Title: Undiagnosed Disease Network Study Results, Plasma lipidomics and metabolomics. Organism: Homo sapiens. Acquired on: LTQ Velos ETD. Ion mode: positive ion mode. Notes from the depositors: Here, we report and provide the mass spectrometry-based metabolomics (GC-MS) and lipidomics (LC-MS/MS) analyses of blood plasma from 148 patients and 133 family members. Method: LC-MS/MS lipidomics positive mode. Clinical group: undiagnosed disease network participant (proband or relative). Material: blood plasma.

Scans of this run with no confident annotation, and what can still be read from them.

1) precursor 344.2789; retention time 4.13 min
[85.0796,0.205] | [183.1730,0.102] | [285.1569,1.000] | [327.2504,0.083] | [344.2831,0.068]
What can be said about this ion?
Best ion formula, uncertain: C19H38NO4+. Some main peaks are unassigned, so the spectrum may be mixed.

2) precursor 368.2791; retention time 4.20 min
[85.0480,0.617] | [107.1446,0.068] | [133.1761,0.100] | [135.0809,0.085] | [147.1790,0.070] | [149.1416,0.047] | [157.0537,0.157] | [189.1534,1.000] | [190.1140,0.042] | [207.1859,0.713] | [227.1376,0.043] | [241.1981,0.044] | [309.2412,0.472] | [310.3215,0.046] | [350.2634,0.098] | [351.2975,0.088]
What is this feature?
Best ion formula, uncertain: C21H38NO4+. This scan alone may not settle the call. Some main peaks are unassigned, so the spectrum may be mixed.

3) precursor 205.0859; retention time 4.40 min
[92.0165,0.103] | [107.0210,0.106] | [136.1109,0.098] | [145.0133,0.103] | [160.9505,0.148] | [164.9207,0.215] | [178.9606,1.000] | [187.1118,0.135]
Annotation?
Reads as inorganic or metal-containing ion.

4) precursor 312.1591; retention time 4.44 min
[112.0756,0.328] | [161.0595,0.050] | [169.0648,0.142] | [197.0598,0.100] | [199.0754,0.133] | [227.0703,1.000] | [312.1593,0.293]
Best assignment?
Likely Piperettine, O=C(C=CC=CC=Cc1ccc2c(c1)OCO2)N1CCCCC1 (C19H21NO3, [M+H]+). Class: Benzodioxoles.
Structure candidates for C19H21NO3 [M+H]+, most likely first: 0.70 Piperettine, O=C(C=CC=CC=Cc1ccc2c(c1)OCO2)N1CCCCC1; 0.30 other

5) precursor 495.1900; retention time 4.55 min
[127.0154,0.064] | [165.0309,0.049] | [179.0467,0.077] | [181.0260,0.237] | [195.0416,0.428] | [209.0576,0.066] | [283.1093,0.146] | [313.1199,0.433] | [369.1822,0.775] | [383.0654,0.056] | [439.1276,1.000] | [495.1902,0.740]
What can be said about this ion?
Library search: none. Candidate ion formulas, none certain: C21H37O9P2+ (score 0.19, explains 100%). Precursor loses C4H8 to 439.1276.

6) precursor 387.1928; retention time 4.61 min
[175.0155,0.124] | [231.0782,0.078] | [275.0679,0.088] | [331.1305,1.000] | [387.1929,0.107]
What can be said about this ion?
Best ion formula, uncertain: C22H23N6O+. May be an in-source fragment.

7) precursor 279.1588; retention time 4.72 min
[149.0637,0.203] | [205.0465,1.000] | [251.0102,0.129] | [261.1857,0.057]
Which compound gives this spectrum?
Best ion formula, uncertain: C16H23O4+. This scan alone may not settle the call. Some main peaks are unassigned, so the spectrum may be mixed.

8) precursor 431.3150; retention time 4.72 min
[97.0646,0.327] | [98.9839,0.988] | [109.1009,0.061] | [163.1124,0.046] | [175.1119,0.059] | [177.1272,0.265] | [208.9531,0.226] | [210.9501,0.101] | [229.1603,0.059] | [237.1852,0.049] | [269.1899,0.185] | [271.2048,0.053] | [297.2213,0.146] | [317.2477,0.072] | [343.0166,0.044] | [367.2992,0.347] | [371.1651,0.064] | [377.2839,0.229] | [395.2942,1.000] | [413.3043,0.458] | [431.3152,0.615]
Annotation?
Likely CC(CCCC(C)C1CCC2C3C(O)CC4=CC(=O)CCC4(C)C3CCC12C)C(=O)O (C27H42O4, [M+H]+). Class: Steroids and steroid derivatives.
Structure candidates for C27H42O4 [M+H]+, most likely first: 0.84 CC(CCCC(C)C1CCC2C3C(O)CC4=CC(=O)CCC4(C)C3CCC12C)C(=O)O; 0.03 CC(CCCC(C)C1C(O)CC2C3CC=C4CC(=O)CCC4(C)C3CCC21C)C(=O)O; 0.13 other

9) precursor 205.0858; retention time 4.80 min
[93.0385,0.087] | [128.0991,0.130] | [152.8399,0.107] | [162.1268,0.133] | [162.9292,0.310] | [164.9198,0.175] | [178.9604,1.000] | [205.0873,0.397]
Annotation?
Reads as inorganic or metal-containing ion.

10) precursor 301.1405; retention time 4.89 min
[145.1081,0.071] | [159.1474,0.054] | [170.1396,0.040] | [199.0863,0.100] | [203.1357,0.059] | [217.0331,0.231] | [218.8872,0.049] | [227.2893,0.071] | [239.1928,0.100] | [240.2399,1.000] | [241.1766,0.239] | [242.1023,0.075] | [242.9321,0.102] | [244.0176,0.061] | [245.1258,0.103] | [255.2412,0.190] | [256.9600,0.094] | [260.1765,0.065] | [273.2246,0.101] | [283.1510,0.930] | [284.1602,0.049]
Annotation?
The ion is C16H22NaO4+. Another ion of the same compound would help confirm this. Some main peaks are unassigned, so the spectrum may be mixed.

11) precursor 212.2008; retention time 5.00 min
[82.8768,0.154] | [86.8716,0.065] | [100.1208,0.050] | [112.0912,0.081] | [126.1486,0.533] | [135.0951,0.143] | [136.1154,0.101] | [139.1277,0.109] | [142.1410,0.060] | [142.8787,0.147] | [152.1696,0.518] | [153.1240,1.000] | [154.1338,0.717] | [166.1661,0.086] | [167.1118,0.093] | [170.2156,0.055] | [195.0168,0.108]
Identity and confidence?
Best ion formula, uncertain: C13H26NO+. This scan alone may not settle the call. Some main peaks are unassigned, so the spectrum may be mixed.

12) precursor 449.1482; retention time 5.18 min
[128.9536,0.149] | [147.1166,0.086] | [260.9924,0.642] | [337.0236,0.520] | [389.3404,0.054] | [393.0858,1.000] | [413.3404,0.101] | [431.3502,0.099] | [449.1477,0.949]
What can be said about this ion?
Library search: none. Formula: undetermined. Precursor loses C4H8 to 393.0858. Small ions: 147.1166 C11H15+.

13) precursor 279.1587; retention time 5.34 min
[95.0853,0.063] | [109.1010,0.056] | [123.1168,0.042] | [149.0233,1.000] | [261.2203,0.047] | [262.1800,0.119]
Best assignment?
Ion C16H23O4+, likely [M+H]+ of C16H22O4; structure open. Class: Benzene and substituted derivatives.
Structure candidates for C16H22O4 [M+H]+, most likely first: 0.30 Dibutyl phthalate, CCCCOC(=O)c1ccccc1C(=O)OCCCC; 0.07 Diisobutyl phthalate, CC(C)COC(=O)c1ccccc1C(=O)OCC(C)C; 0.05 MEHP, CCCCC(CC)COC(=O)c1ccccc1C(=O)O; 0.58 other

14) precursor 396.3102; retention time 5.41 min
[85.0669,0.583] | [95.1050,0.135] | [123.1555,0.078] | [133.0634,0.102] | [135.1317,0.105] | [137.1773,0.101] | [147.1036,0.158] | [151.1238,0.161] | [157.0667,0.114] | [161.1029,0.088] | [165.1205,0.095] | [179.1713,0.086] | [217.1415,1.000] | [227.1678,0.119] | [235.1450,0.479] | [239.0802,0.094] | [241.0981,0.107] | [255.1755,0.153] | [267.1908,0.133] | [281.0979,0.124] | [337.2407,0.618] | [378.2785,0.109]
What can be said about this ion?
Best ion formula, uncertain: C23H42NO4+. This scan alone may not settle the call. Some main peaks are unassigned, so the spectrum may be mixed.

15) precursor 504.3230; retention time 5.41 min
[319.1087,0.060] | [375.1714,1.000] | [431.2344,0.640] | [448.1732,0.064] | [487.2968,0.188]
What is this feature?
Best ion formula, uncertain: C29H47NO4P+.
Structure candidates for C29H43O4P [M+NH4]+, most likely first: 0.47 CC(C)(C)c1cc2c(c(C(C)(C)C)c1)OP(=O)(O)Oc1c(cc(C(C)(C)C)cc1C(C)(C)C)C2; 0.53 other

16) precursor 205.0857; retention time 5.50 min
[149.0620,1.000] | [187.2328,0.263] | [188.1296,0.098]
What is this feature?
Best ion formula, uncertain: C12H13O3+. This scan alone may not settle the call. Some main peaks are unassigned, so the spectrum may be mixed.

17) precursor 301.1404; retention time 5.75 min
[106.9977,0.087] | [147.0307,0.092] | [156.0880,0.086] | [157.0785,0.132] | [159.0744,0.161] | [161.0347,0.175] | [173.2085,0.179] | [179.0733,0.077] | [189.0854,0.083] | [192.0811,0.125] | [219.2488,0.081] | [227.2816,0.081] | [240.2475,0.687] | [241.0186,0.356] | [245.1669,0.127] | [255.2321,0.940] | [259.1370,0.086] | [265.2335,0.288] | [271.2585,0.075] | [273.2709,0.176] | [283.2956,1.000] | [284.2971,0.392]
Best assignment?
Best ion formula, uncertain: C16H22NaO4+. This scan alone may not settle the call. Some main peaks are unassigned, so the spectrum may be mixed.

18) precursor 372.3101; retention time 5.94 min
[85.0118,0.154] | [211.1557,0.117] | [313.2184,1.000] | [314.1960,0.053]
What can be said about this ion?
The ion is C21H42NO4+. This scan alone may not settle the call. Some main peaks are unassigned, so the spectrum may be mixed.

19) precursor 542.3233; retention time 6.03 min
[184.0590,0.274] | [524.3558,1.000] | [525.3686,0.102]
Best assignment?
Best ion formula, uncertain: C28H49NO7P+. This scan alone may not settle the call. Some main peaks are unassigned, so the spectrum may be mixed.

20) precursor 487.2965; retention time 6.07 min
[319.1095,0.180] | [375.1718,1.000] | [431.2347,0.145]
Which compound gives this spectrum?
[M+H]+ of C29H43O4P; best candidate, uncertain: CC(C)(C)c1cc2c(c(C(C)(C)C)c1)OP(=O)(O)Oc1c(cc(C(C)(C)C)cc1C(C)(C)C)C2. Class: Organic phosphoric acids and derivatives.
Structure candidates for C29H43O4P [M+H]+, most likely first: 0.54 CC(C)(C)c1cc2c(c(C(C)(C)C)c1)OP(=O)(O)Oc1c(cc(C(C)(C)C)cc1C(C)(C)C)C2; 0.04 CC(C)(C)c1ccc2c(C(C)(C)C)c1Cc1c(C(C)(C)C)ccc(c1C(C)(C)C)OP(=O)(O)O2; 0.04 COP1(=O)Oc2c(cc(C(C)(C)C)cc2C(C)(C)C)-c2cc(C(C)(C)C)cc(C(C)(C)C)c2O1; 0.04 CC(C)(C)c1cc2c(c(C(C)(C)C)c1)Cc1c(cc(C(C)(C)C)cc1C(C)(C)C)OP(=O)(O)O2; 0.34 other

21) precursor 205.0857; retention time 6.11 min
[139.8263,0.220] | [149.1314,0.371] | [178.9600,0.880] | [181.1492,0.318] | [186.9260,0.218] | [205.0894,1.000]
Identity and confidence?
Best ion formula, uncertain: C12H13O3+. This scan alone may not settle the call.

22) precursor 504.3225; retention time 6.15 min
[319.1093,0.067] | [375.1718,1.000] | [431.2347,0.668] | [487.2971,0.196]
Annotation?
Best ion formula, uncertain: C29H47NO4P+.
Structure candidates for C29H43O4P [M+NH4]+, most likely first: 0.47 CC(C)(C)c1cc2c(c(C(C)(C)C)c1)OP(=O)(O)Oc1c(cc(C(C)(C)C)cc1C(C)(C)C)C2; 0.53 other
